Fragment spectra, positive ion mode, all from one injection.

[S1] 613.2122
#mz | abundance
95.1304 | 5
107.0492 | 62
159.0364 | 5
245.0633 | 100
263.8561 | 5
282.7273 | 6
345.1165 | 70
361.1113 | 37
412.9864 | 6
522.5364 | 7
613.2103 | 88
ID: Tentative composition C26H38NaO15+. Estimated probability 0.56. Retention 2.4 min.
Assigned peaks: 107.0492 C7H7O+; 245.0633 C8H14NaO7+; 613.2103 C26H38NaO15+ precursor

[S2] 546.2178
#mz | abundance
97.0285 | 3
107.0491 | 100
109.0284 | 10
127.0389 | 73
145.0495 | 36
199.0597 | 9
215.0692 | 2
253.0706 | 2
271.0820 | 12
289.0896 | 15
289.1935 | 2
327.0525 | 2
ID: Ion C24H36NO13+, likely [M+NH4]+ of C24H32O13; structure open. Estimated probability 0.72. Retention 2.4 min.
Assigned peaks: 107.0491 C7H7O+; 109.0284 C6H5O2+; 127.0389 C6H7O3+; 145.0495 C6H9O4+; 199.0597 C9H11O5+; 271.0820 C12H15O7+

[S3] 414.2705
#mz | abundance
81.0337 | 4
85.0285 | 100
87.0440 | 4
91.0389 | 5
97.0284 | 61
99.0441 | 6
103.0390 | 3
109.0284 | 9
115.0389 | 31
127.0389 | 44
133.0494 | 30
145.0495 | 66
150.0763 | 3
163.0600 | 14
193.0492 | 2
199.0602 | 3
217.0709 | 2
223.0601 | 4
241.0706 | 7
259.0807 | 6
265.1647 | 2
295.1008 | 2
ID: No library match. No confident formula. Fragments with one fitting formula: 127.0389 C6H7O3+, 115.0389 C5H7O3+, 109.0284 C6H5O2+, 99.0441 C5H7O2+, 97.0284 C5H5O2+, 91.0389 C3H7O3+, 85.0285 C4H5O2+. Retention 2.4 min.

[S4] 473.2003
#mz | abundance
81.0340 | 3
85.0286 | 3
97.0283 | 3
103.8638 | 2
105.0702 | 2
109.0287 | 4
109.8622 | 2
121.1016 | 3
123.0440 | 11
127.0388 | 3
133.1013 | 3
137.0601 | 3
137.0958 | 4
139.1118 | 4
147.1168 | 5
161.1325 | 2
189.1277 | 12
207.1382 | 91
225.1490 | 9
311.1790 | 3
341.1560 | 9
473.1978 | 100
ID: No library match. Ranked ion formulas (unconfirmed): C20H34NaO11+ (93% of fragment height). Fragments with one fitting formula: 147.1168 C11H15+, 123.0440 C7H7O2+. Retention 2.6 min.

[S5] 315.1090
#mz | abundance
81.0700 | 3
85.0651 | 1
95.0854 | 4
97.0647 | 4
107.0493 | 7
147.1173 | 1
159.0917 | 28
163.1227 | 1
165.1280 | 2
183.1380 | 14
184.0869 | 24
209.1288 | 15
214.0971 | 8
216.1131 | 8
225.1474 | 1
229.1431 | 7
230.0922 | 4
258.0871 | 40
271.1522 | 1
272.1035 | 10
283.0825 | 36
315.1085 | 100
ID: Ion C15H15N4O4+, likely [M+H]+ of C15H14N4O4; structure open. This scan alone may not settle the call. Estimated probability 0.88. Retention 2.6 min.
Assigned peaks: 81.0700 C6H9+; 95.0854 C7H11+; 97.0647 C6H9O+; 107.0493 C7H7O+; 159.0917 C10H11N2+; 184.0869 C11H10N3+; 214.0971 C12H12N3O+; 216.1131 C12H14N3O+ loss of C3HNO3; 230.0922 C12H12N3O2+ loss of C3H3NO2; 258.0871 C13H12N3O3+ loss of C2H3NO; 272.1035 C14H14N3O3+ loss of HNCO; 283.0825 C14H11N4O3+ loss of CH4O; 315.1085 C15H15N4O4+ precursor

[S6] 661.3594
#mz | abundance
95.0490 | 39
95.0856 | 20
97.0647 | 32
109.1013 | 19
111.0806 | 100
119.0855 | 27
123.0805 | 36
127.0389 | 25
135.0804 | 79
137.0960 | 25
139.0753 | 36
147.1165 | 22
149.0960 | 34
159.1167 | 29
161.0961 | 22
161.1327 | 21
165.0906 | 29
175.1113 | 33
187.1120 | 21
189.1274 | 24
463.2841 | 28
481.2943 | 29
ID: Ion C36H53O11+, likely [M+H]+ of C36H52O11; structure open. Likely class: Steroids and steroid derivatives. Estimated probability 0.70. Retention 2.9 min.
Assigned peaks: 95.0490 C6H7O+; 95.0856 C7H11+; 97.0647 C6H9O+; 109.1013 C8H13+; 111.0806 C7H11O+; 119.0855 C9H11+; 123.0805 C8H11O+; 127.0389 C6H7O3+; 135.0804 C9H11O+; 137.0960 C9H13O+; 139.0753 C8H11O2+; 147.1165 C11H15+; 149.0960 C10H13O+; 159.1167 C12H15+; 161.0961 C11H13O+; 161.1327 C12H17+; 165.0906 C10H13O2+; 175.1113 C12H15O+; 187.1120 C13H15O+; 189.1274 C13H17O+; 463.2841 C30H39O4+; 481.2943 C30H41O5+

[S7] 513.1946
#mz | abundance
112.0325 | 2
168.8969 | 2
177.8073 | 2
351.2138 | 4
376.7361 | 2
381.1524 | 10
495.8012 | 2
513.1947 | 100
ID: Tentative composition C22H34NaO12+. Estimated probability 0.71. Retention 3.0 min.
Assigned peaks: 351.2138 C18H32NaO5+; 381.1524 C17H26NaO8+; 513.1947 C22H34NaO12+ precursor

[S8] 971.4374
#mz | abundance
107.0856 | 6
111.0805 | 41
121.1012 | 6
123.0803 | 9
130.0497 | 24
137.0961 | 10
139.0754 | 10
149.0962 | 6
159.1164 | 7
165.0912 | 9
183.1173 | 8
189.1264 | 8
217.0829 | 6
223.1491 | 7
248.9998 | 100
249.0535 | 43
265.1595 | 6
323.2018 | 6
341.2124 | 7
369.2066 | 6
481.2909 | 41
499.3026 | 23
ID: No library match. No confident formula. Fragments with one fitting formula: 159.1164 C12H15+, 149.0962 C10H13O+, 137.0961 C9H13O+, 130.0497 C5H8NO3+, 123.0803 C8H11O+, 121.1012 C9H13+, 111.0805 C7H11O+, 107.0856 C8H11+. Retention 3.1 min.

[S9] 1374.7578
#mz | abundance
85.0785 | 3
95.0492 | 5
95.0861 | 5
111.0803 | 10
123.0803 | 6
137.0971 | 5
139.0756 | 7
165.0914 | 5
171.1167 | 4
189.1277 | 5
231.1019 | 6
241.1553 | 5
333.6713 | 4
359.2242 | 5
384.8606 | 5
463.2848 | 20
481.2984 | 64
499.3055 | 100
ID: Ion C72H112NO24+, likely [2M+NH4]+ of C36H54O12; structure open. Likely class: Steroids and steroid derivatives. Another ion of the same compound would help confirm this. Estimated probability 0.86. Retention 3.2 min.
Assigned peaks: 95.0492 C6H7O+; 95.0861 C7H11+; 111.0803 C7H11O+; 123.0803 C8H11O+; 139.0756 C8H11O2+; 165.0914 C10H13O2+; 171.1167 C13H15+; 189.1277 C13H17O+; 231.1019 C14H15O3+; 463.2848 C30H39O4+; 481.2984 C33H39NO2+•; 499.3055 C30H43O6+

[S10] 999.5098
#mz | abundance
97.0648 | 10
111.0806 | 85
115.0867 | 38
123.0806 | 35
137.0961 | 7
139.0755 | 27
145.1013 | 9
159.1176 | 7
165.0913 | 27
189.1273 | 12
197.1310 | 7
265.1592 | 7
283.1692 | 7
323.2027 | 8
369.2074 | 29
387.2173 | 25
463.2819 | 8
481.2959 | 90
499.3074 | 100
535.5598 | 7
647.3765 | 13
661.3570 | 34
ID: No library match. No confident formula. Fragments with one fitting formula: 165.0913 C10H13O2+, 145.1013 C11H13+, 137.0961 C9H13O+, 123.0806 C8H11O+, 115.0867 C5H11N2O+, 111.0806 C7H11O+, 97.0648 C6H9O+. Retention 3.5 min.

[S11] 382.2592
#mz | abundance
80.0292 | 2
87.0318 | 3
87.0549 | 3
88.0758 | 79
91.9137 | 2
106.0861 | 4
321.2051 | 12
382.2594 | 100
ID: Ion C21H36NO5+, likely [M+H]+ of C21H35NO5; structure open. This scan alone may not settle the call. Estimated probability 0.87. Retention 3.9 min.
Assigned peaks: 88.0758 C4H10NO+; 106.0861 C4H12NO2+; 321.2051 C19H29O4+ loss of C2H7NO; 382.2594 C21H36NO5+ precursor

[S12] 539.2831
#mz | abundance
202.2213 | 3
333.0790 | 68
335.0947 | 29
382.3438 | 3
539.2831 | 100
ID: Tentative composition C26H44NaO10+. Likely class: Prenol lipids. Estimated probability 0.88. Retention 4.2 min.
Assigned peaks: 333.0790 C11H18NaO10+; 335.0947 C11H20NaO10+; 539.2831 C26H44NaO10+ precursor

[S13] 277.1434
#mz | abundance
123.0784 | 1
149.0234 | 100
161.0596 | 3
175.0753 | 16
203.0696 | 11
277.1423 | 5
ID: Ion C16H21O4+, likely [M+H]+ of C16H20O4; structure open. Estimated probability 0.70. Retention 4.6 min.
Assigned peaks: 149.0234 C8H5O3+; 175.0753 C11H11O2+; 203.0696 C12H11O3+ loss of C4H10O; 277.1423 C16H21O4+ precursor

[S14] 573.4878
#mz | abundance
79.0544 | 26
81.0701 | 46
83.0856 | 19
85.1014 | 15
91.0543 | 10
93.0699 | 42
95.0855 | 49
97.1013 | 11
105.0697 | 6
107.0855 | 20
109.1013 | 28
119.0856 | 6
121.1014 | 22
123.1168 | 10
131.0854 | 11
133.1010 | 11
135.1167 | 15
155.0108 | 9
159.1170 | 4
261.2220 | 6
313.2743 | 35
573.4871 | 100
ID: Tentative composition C37H65O4+. Estimated probability 0.71. Retention 5.0 min.
Assigned peaks: 79.0544 C6H7+; 81.0701 C6H9+; 83.0856 C6H11+; 85.1014 C6H13+; 91.0543 C7H7+; 93.0699 C7H9+; 95.0855 C7H11+; 97.1013 C7H13+; 105.0697 C8H9+; 107.0855 C8H11+; 109.1013 C8H13+; 119.0856 C9H11+; 121.1014 C9H13+; 123.1168 C9H15+; 131.0854 C10H11+; 133.1010 C10H13+; 135.1167 C10H15+; 159.1170 C12H15+; 261.2220 C18H29O+; 313.2743 C19H37O3+; 573.4871 C37H65O4+ precursor

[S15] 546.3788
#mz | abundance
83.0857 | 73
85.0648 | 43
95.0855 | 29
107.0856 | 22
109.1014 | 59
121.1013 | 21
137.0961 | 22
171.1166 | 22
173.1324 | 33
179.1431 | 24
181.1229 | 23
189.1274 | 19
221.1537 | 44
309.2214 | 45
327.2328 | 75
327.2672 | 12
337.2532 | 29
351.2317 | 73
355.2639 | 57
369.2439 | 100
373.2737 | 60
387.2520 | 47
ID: Ion C32H52NO6+, likely [M+NH4]+ of C32H48O6; structure open. Likely class: Steroids and steroid derivatives. Estimated probability 0.83. Retention 5.2 min.
Assigned peaks: 83.0857 C6H11+; 85.0648 C5H9O+; 95.0855 C7H11+; 107.0856 C8H11+; 109.1014 C8H13+; 121.1013 C9H13+; 137.0961 C9H13O+; 171.1166 C13H15+; 173.1324 C13H17+; 179.1431 C12H19O+; 181.1229 C11H17O2+; 189.1274 C13H17O+; 221.1537 C14H21O2+; 309.2214 C22H29O+; 327.2328 C22H31O2+; 327.2672 C23H35O+; 337.2532 C24H33O+; 355.2639 C24H35O2+; 369.2439 C24H33O3+; 373.2737 C24H37O3+; 387.2520 C24H35O4+

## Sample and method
Source: Cucumis melo and Bacillus subtilis
MS platform: Q Exactive
Preparation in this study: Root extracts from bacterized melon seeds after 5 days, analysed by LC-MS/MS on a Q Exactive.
Sample metadata: time: 5 days; strain: FZB42; material: seed root; setting: root position: inicio
Project: Bacterized roots 3
Tags: bacterial interactions
